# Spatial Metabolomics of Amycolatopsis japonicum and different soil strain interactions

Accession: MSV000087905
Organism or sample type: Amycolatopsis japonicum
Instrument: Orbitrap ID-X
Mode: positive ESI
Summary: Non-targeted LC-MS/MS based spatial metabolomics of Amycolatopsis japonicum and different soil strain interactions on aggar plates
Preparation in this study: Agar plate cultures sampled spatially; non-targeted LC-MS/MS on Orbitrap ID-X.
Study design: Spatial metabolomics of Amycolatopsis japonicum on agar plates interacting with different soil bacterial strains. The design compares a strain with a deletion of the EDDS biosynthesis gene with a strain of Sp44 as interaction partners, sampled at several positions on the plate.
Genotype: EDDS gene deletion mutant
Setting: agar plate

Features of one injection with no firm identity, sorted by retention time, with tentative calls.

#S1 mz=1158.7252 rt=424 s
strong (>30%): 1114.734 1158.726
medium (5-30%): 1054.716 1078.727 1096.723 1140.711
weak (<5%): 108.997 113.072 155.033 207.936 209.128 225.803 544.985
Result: Losses from the precursor: H2O to 1140.711, CO2 to 1114.734.

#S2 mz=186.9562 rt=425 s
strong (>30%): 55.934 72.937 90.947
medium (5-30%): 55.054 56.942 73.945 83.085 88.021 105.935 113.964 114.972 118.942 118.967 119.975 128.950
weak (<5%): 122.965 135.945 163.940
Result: Likely inorganic or metal-containing ion.

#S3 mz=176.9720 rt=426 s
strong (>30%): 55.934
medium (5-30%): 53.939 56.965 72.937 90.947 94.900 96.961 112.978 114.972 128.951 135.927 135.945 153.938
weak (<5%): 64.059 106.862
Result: Likely inorganic or metal-containing ion.

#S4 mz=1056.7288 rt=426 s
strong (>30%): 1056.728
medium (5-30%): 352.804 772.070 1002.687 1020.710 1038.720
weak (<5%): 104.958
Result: Tentative composition C56H102N3O15+.
Possible structures for C56H101N3O15 [M+H]+ (probability): 0.46 Amycin B, CNC(=N)NCCCC=CCCCC(C)CC(C)C1OC(=O)C(C)C(O)C=CC(C)C(O)CC(O)C(C)C(O)CCC(C)C(O)CC2(O)OC(CC(O)CC(O)CC(O)C(C)C(O)C=CC=CC1C)CC(O)C2O; 0.54 not listed
Annotated peaks: 1056.728 C56H102N3O15+ precursor; 1038.720 C56H100N3O14+ loss of H2O; 1020.710 C56H98N3O13+ loss of 2 H2O

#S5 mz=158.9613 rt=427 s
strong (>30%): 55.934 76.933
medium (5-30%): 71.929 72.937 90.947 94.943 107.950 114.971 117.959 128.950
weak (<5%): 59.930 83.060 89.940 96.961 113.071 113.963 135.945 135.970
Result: Likely inorganic or metal-containing ion.

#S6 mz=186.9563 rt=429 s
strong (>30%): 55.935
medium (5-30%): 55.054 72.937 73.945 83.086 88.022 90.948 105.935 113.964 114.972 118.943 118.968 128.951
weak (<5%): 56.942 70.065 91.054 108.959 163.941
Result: Likely inorganic or metal-containing ion.

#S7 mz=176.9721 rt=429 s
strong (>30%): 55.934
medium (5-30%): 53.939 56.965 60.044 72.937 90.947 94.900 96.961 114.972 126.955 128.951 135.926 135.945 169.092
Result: Likely inorganic or metal-containing ion.

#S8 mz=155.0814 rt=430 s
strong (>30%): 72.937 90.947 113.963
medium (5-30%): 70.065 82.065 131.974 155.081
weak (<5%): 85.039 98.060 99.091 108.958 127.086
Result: Tentative composition C7H11N2O2+. Much of the strong signal is not assigned to this ion.

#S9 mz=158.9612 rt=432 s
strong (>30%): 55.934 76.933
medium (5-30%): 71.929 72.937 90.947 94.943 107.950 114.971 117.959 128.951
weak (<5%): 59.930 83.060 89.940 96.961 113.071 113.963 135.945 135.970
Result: Likely inorganic or metal-containing ion.

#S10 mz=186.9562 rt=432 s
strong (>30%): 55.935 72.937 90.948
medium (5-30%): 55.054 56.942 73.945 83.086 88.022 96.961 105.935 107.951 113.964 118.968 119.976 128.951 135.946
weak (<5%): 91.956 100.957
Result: Likely inorganic or metal-containing ion.

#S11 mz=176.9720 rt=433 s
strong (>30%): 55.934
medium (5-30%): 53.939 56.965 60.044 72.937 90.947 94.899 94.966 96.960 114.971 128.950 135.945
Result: Likely inorganic or metal-containing ion.

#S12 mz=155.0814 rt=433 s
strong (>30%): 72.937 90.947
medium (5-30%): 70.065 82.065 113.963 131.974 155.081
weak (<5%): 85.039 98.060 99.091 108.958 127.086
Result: Tentative composition C7H11N2O2+. Much of the strong signal is not assigned to this ion.

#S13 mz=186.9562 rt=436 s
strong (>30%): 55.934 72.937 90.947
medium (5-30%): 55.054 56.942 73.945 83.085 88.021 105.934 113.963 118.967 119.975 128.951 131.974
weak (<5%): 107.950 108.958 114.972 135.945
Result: Likely inorganic or metal-containing ion.

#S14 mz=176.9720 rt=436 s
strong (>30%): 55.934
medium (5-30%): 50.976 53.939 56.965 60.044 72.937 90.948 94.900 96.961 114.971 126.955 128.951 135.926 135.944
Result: Likely inorganic or metal-containing ion.

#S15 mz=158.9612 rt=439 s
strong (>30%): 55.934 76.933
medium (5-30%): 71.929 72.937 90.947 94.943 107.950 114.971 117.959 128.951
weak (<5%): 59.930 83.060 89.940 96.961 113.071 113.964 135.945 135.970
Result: Likely inorganic or metal-containing ion.

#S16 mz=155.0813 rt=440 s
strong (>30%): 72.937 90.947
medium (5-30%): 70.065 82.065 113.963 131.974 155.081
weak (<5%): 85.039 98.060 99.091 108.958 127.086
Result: Tentative composition C7H11N2O2+. Much of the strong signal is not assigned to this ion.

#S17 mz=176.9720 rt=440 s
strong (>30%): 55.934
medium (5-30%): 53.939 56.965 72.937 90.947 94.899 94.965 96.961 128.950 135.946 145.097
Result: Likely inorganic or metal-containing ion.

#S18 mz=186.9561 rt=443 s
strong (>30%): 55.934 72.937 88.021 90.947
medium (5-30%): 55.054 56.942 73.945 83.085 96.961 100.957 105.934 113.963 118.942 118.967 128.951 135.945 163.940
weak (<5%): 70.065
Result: Likely inorganic or metal-containing ion.

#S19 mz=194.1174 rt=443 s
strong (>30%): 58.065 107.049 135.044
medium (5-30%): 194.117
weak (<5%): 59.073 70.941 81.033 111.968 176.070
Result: Tentatively (4-carboxyphenyl)methyl-trimethylazanium, C[N+](C)(C)Cc1ccc(C(=O)O)cc1 (C11H16NO2, [M]+).
Possible structures for C11H16NO2 [M]+ (probability): 0.57 (4-carboxyphenyl)methyl-trimethylazanium, C[N+](C)(C)Cc1ccc(C(=O)O)cc1; 0.06 (3-carboxyphenyl)methyl-trimethylazanium, C[N+](C)(C)Cc1cccc(C(=O)O)c1; 0.37 not listed
Annotated peaks: 194.117 C11H16NO2+ precursor; 135.044 C8H7O2+ loss of C3H9N; 107.049 C7H7O+ loss of C4H9NO; 81.033 C5H5O+; 58.065 C3H8N+

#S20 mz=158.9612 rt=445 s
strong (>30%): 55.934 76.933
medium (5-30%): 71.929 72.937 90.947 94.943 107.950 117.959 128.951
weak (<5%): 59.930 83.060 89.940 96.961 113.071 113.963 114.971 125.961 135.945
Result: Likely inorganic or metal-containing ion.

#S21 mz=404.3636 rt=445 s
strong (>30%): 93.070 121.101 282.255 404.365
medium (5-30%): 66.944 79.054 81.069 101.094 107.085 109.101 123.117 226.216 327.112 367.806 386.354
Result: The ion is C25H46N3O+.
Annotated peaks: 404.365 C25H46N3O+ precursor; 226.216 C14H28NO+; 123.117 C9H15+; 121.101 C9H13+; 109.101 C8H13+; 107.085 C8H11+; 93.070 C7H9+; 81.069 C6H9+; 79.054 C6H7+

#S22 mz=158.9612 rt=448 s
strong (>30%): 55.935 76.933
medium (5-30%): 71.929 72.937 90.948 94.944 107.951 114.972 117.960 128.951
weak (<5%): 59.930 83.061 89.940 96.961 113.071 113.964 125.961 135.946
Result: Likely inorganic or metal-containing ion.

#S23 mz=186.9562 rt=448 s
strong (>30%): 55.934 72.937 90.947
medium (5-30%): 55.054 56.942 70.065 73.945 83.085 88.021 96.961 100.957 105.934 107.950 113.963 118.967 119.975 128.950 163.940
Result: Likely inorganic or metal-containing ion.

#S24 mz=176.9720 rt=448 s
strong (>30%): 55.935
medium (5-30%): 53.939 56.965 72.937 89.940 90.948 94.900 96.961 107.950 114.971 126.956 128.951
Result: Likely inorganic or metal-containing ion.

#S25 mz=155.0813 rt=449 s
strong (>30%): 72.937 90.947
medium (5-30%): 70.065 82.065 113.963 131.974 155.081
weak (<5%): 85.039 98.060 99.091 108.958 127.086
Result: Tentative composition C7H11N2O2+. Much of the strong signal is not assigned to this ion.
